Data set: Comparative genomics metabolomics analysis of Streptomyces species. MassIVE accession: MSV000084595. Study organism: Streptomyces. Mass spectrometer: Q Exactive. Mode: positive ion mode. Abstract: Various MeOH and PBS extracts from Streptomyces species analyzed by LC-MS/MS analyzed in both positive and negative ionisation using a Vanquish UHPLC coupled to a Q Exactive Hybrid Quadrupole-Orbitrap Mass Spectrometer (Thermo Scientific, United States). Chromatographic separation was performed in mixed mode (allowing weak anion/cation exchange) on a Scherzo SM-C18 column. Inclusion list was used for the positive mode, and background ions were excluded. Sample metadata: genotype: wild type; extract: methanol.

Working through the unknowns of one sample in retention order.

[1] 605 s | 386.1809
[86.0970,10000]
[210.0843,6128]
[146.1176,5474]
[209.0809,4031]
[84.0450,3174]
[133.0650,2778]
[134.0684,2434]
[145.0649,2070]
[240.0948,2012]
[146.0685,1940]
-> Low-mass fragments fit 146.1176 C7H16NO2+, 145.0649 C10H9O+, 86.0970 C5H12N+, 84.0450 C4H6NO+. No formula scored well. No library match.

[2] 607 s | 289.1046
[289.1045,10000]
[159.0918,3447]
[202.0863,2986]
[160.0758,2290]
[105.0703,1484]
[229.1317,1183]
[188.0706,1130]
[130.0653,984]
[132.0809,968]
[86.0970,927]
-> Low-mass fragments fit 160.0758 C10H10NO+, 159.0918 C10H11N2+, 132.0809 C9H10N+, 130.0653 C9H8N+, 105.0703 C8H9+. No formula scored well. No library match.

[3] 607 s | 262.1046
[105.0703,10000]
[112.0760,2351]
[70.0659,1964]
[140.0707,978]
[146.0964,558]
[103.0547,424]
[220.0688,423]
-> Low-mass fragments fit 146.0964 C10H12N+, 140.0707 C7H10NO2+, 112.0760 C6H10NO+, 105.0703 C8H9+. Tentative formulas, best first: C10H20N3OS2+, score 0.10. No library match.

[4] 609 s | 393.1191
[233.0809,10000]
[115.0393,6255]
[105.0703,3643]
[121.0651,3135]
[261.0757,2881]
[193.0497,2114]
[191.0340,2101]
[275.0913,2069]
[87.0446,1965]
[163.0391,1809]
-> Low-mass fragments fit 121.0651 C8H9O+, 115.0393 C5H7O3+, 105.0703 C8H9+, 87.0446 C4H7O2+. Tentative formulas, best first: C20H17N4O5+, score 0.35. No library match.

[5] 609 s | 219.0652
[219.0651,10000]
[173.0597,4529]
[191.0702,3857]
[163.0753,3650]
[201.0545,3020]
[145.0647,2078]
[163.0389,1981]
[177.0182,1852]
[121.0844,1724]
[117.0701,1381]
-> Neutral losses: H2O to 201.0545, CO to 191.0702, CH2O2 to 173.0597, C2H2O3 to 145.0647. Low-mass fragments fit 145.0647 C10H9O+, 117.0701 C9H9+. No formula scored well. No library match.

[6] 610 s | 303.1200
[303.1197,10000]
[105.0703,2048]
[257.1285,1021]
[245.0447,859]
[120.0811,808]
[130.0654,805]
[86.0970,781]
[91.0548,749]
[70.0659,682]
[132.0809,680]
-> Low-mass fragments fit 130.0654 C9H8N+, 120.0811 C8H10N+, 105.0703 C8H9+, 91.0548 C7H7+, 86.0970 C5H12N+. No formula scored well. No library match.

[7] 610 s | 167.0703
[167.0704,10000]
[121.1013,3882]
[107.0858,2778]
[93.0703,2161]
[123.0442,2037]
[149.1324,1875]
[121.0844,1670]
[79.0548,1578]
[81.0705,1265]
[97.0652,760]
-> Neutral losses: C2H2O3 to 93.0703, C3H2O3 to 81.0705. Fragment formulas: 123.0442 C7H7O2+, 97.0652 C6H9O+, 93.0703 C7H9+, 81.0705 C6H9+, 79.0548 C6H7+. Likely formula C9H10O3 ([M+H]+, ion C9H11O3+). Confidence 0.82.

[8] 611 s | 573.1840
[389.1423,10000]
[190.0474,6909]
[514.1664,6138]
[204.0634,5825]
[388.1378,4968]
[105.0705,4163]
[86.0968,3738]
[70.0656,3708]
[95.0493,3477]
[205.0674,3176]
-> Low-mass fragments fit 105.0705 C8H9+, 95.0493 C6H7O+, 86.0968 C5H12N+, 70.0656 C4H8N+. No formula scored well. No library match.

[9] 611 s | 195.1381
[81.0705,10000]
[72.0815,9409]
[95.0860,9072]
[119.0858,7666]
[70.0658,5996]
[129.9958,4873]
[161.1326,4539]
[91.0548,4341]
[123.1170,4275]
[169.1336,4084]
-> Low-mass fragments fit 161.1326 C12H17+, 119.0858 C9H11+, 95.0860 C7H11+, 91.0548 C7H7+, 81.0705 C6H9+. No formula scored well. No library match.

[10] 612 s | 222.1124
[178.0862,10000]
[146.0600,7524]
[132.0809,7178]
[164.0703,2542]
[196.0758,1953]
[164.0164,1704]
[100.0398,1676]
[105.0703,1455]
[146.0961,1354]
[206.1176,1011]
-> Fragment formulas: 178.0862 C10H12NO2+, 146.0600 C9H8NO+. Likely formula C12H15NO3 ([M+H]+, ion C12H16NO3+). Confidence 0.79.

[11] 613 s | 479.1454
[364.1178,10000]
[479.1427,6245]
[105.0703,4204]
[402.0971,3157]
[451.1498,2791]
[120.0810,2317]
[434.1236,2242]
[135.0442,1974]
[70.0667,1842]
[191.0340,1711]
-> Low-mass fragments fit 120.0810 C8H10N+, 105.0703 C8H9+. No formula scored well. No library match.

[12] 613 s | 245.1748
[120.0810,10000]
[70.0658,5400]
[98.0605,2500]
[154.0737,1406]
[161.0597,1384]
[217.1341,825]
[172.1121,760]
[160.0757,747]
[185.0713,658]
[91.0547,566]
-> Low-mass fragments fit 172.1121 C12H14N+, 120.0810 C8H10N+. No formula scored well. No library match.

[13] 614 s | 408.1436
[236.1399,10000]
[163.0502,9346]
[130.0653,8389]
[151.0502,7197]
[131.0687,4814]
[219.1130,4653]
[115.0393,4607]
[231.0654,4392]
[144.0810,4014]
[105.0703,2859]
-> Ion formula probably C23H22NO6+. This scan alone may not settle the call. Confidence 0.76.

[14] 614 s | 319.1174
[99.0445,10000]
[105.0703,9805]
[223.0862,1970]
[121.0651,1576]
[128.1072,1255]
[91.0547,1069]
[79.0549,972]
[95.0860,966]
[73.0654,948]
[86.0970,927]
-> Peaks explained: 121.0651 C8H9O+, 105.0703 C8H9+, 99.0445 C5H7O2+, 95.0860 C7H11+, 91.0547 C7H7+, 79.0549 C6H7+. Likely formula C17H18O6 ([M+H]+, ion C17H19O6+). Confidence 0.74.

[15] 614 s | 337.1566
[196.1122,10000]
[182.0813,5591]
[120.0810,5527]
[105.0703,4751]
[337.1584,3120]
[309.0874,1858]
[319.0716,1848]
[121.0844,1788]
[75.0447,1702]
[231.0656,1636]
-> Low-mass fragments fit 120.0810 C8H10N+, 105.0703 C8H9+, 75.0447 C3H7O2+. No formula scored well. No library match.

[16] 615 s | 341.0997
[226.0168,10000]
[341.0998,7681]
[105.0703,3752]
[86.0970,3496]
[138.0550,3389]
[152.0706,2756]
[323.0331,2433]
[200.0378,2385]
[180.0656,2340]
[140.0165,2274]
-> Low-mass fragments fit 152.0706 C8H10NO2+, 138.0550 C7H8NO2+, 105.0703 C8H9+, 86.0970 C5H12N+. No formula scored well. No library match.

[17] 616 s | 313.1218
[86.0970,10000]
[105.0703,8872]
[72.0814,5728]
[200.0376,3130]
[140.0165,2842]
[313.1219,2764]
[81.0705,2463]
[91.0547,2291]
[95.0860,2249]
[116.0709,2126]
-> Ion formula probably C14H21N2O4S+. Confidence 0.58.

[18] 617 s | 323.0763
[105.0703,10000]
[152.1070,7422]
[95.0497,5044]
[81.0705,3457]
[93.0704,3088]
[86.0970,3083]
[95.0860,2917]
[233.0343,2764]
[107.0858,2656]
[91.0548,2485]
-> Low-mass fragments fit 105.0703 C8H9+, 95.0497 C6H7O+, 93.0704 C7H9+, 86.0970 C5H12N+, 81.0705 C6H9+. No formula scored well. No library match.

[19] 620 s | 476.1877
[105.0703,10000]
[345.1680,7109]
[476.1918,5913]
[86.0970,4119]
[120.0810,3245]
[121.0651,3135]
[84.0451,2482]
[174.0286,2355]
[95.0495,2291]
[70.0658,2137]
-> Likely formula C22H31NO9 ([M+Na]+, ion C22H31NNaO9+). This scan alone may not settle the call. Confidence 0.79.

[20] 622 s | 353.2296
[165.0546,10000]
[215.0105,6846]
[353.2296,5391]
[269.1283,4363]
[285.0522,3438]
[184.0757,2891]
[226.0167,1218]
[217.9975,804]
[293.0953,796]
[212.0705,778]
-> No formula scored well. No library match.

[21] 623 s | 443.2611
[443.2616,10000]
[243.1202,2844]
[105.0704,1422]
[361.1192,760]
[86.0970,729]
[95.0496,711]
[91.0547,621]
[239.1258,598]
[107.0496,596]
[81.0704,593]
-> Low-mass fragments fit 107.0496 C7H7O+, 105.0704 C8H9+, 95.0496 C6H7O+, 91.0547 C7H7+, 86.0970 C5H12N+. No formula scored well. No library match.

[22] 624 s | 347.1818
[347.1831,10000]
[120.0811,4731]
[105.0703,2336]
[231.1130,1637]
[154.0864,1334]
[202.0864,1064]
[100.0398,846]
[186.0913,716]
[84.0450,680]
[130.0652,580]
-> Low-mass fragments fit 154.0864 C8H12NO2+, 120.0811 C8H10N+, 105.0703 C8H9+, 100.0398 C4H6NO2+, 84.0450 C4H6NO+. Tentative formulas, best first: C15H27N2O7+, score 0.31. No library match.

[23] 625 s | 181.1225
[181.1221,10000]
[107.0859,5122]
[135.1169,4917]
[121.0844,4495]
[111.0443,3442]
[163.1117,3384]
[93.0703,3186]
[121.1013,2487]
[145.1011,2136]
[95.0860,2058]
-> Neutral losses: H2O to 163.1117, 2 H2O to 145.1011, CH2O2 to 135.1169, C2H4O2 to 121.1013. Low-mass fragments fit 135.1169 C10H15+, 121.1013 C9H13+, 111.0443 C6H7O2+, 107.0859 C8H11+, 93.0703 C7H9+. No formula scored well. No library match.

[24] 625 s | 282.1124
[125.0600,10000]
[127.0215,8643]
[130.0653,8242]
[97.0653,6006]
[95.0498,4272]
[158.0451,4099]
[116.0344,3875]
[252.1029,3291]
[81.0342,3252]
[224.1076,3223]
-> Neutral losses: CH2O to 252.1029. Low-mass fragments fit 130.0653 C9H8N+, 116.0344 C4H6NO3+, 97.0653 C6H9O+, 95.0498 C6H7O+. No formula scored well. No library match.

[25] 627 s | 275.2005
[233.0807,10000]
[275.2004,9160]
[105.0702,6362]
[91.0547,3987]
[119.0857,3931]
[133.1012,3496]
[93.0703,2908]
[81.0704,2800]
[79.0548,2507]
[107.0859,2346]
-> Ion formula C18H27O2+; adduct and structure open. Confidence 1.00.

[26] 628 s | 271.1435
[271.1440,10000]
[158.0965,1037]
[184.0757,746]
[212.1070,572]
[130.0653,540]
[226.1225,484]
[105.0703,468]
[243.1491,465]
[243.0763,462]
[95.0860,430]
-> Neutral losses: CO to 243.1491, CH3NO to 226.1225. Tentative formulas, best first: C16H19N2O2+, score 0.65. If right, neutral C16H18N2O2, [M+H]+. Under C16H19N2O2+: assigned ions: 226.1225 C15H16NO+, 212.1070 C14H14NO+, 184.0757 C12H10NO+, 158.0965 C11H12N+, 130.0653 C9H8N+, 105.0703 C8H9+. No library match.

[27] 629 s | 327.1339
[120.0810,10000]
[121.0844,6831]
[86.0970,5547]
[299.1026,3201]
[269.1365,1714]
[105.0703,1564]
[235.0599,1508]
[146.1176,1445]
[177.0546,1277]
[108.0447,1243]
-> Neutral losses: C2H4 to 299.1026. Low-mass fragments fit 146.1176 C7H16NO2+, 120.0810 C8H10N+, 108.0447 C6H6NO+, 105.0703 C8H9+, 86.0970 C5H12N+. No formula scored well. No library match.

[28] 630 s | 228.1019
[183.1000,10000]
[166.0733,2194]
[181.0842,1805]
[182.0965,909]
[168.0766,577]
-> Ion formula probably C14H14NO2+. The call may need more than this one scan. Much of the strong signal is not assigned to this ion.

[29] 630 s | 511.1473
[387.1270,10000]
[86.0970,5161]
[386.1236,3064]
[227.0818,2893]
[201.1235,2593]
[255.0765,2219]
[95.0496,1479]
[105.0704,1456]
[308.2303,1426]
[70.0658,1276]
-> Low-mass fragments fit 105.0704 C8H9+, 95.0496 C6H7O+, 86.0970 C5H12N+. No formula scored well. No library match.

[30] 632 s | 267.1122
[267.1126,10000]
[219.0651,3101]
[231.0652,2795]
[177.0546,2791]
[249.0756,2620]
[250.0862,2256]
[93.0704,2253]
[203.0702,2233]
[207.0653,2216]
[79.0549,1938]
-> Neutral losses: NH3 to 250.0862. Ion formula probably C16H15N2O2+. This scan alone may not settle the call.
